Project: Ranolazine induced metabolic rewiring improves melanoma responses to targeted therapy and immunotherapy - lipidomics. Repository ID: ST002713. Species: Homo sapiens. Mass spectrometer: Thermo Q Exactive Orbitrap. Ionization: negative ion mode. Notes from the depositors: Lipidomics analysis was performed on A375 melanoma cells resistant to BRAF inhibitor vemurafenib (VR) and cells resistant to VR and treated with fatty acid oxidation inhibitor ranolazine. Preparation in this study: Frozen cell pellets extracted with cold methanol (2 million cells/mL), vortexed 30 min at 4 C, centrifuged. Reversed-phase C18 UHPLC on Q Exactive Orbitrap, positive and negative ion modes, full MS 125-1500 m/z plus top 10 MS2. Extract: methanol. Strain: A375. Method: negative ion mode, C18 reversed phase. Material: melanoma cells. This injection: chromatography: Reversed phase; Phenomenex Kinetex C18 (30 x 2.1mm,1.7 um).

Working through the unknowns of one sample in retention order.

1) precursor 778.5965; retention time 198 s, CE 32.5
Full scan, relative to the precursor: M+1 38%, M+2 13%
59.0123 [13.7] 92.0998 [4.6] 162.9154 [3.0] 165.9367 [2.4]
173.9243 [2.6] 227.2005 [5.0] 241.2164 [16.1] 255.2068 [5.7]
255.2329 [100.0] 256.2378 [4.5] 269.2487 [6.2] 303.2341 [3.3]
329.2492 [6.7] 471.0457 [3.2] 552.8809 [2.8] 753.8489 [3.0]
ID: No formula scored well. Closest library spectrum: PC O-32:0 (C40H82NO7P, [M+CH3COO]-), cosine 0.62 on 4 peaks; too weak to name it.

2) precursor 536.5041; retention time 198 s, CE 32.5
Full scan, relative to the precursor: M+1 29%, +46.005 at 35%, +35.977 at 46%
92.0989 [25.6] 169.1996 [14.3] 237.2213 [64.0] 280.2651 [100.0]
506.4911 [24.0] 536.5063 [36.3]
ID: Ion C34H66NO3-, likely [M-H]- of C34H67NO3; structure open. Class: Sphingolipids.
Fragment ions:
m/z 536.5063 precursor
m/z 280.2651 C18H34NO-
m/z 237.2213 C16H29O-

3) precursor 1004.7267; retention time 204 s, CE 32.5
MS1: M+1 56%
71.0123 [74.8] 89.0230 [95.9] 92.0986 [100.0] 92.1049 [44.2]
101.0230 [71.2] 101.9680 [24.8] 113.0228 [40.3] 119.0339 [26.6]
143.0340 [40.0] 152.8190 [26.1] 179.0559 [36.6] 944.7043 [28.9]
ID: Best ion formula, uncertain: C54H102NO15-. Much of the strong signal is not assigned to this ion.

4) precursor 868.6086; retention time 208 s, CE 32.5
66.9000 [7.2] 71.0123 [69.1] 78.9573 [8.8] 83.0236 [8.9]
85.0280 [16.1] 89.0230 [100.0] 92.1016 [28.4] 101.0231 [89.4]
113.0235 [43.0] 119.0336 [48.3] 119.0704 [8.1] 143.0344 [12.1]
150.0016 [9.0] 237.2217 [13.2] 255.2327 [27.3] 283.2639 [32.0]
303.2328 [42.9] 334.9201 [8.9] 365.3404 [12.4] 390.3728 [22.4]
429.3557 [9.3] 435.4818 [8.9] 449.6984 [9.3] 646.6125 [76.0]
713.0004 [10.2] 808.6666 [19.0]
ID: Best ion formula, uncertain: C48H87NO10P-. The spectrum may be mixed.

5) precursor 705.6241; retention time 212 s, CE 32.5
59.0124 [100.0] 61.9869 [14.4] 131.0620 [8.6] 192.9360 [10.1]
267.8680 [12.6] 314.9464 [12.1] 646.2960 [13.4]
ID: Ion formula C44H82NO5-; adduct and structure open. What was isolated is the M+1 isotope of that ion.

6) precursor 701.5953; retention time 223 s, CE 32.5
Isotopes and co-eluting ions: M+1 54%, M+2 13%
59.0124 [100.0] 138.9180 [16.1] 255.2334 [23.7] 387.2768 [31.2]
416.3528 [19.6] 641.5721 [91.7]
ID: Best ion formula, uncertain: C41H81O8-. Another ion of the same compound would help confirm this.
